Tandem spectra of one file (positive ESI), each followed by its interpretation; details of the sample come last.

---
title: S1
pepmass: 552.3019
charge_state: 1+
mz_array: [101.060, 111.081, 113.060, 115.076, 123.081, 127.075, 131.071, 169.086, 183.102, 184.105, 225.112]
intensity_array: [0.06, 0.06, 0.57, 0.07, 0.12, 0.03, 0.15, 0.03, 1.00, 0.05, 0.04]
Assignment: Low-mass fragments fit 131.071 C6H11O3+, 123.081 C8H11O+, 115.076 C6H11O2+, 113.060 C6H9O2+, 111.081 C7H11O+, 101.060 C5H9O2+. tR 5.8 min.

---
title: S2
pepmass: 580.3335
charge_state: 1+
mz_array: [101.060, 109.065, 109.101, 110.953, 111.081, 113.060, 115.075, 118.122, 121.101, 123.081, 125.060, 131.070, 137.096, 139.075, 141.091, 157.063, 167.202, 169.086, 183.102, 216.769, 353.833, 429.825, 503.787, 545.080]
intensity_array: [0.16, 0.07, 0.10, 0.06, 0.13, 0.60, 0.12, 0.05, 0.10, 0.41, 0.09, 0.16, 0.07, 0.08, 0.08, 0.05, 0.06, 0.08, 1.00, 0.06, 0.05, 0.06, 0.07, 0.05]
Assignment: Ion formula probably C27H50NO12+. Confidence 0.73. tR 5.8 min.
Peaks: m/z 183.102 C10H15O3+; m/z 169.086 C9H13O3+; m/z 141.091 C8H13O2+; m/z 139.075 C8H11O2+; m/z 137.096 C9H13O+; m/z 131.070 C6H11O3+; m/z 125.060 C7H9O2+; m/z 123.081 C8H11O+; m/z 121.101 C9H13+; m/z 115.075 C6H11O2+; m/z 113.060 C6H9O2+; m/z 111.081 C7H11O+; m/z 109.101 C8H13+; m/z 109.065 C7H9O+; m/z 101.060 C5H9O2+

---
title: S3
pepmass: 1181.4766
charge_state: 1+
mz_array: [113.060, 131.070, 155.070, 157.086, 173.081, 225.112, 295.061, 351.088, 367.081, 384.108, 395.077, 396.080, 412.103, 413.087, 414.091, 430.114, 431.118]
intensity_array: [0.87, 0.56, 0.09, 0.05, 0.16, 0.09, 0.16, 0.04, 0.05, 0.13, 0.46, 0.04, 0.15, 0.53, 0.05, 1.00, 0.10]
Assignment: Low-mass fragments fit 155.070 C8H11O3+, 131.070 C6H11O3+, 113.060 C6H9O2+. tR 5.8 min.

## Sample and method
Species: Streptomyces sp.
MS platform: Q Exactive
Sample metadata: material: culture extract; medium: ISP-2 agar; extract: methanol; time: 14 days; method: C18 reversed phase, positive mode DDA, Q Exactive
Study: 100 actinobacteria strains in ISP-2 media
